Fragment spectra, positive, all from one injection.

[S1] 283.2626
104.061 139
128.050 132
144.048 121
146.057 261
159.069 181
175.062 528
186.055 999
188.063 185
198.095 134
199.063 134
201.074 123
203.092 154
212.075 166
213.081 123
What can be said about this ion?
Best ion formula, uncertain: C18H35O2+. This scan alone may not settle the call. Some main peaks are unassigned, so the spectrum may be mixed. RT 9.1 min.

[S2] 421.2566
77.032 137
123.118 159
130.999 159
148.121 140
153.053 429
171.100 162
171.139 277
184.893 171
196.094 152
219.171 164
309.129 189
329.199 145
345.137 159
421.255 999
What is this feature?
Small ions: 171.139 C10H19O2+, 123.118 C9H15+. RT 8.7 min.

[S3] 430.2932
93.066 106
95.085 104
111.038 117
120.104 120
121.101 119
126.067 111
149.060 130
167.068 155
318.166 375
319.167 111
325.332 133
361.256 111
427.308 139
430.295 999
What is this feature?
Small ions: 121.101 C9H13+, 95.085 C7H11+. RT 9.1 min.

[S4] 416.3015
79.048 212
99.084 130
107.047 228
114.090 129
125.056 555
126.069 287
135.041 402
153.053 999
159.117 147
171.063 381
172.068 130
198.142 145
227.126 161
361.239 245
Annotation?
Tentatively BP1.4979, COCCC(=O)NC1CCC(CCN2CCN(c3cccc(C#N)c3)CC2)CC1 or a related isomer (C23H34N4O2, [M+NH4]+). Some main peaks are unassigned, so the spectrum may be mixed. RT 8.8 min.

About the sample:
Organism: Pseudomonas aeruginosa
Mass spectrometer: maXis
Study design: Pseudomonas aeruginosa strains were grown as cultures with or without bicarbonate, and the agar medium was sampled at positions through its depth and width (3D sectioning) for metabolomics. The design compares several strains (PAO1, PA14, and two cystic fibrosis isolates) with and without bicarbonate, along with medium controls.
Strain: PA14
Treatment: no bicarbonate (control)
Project: Bicarbonate and Pseudomonas 3D
Keywords: 3D Microbial culture
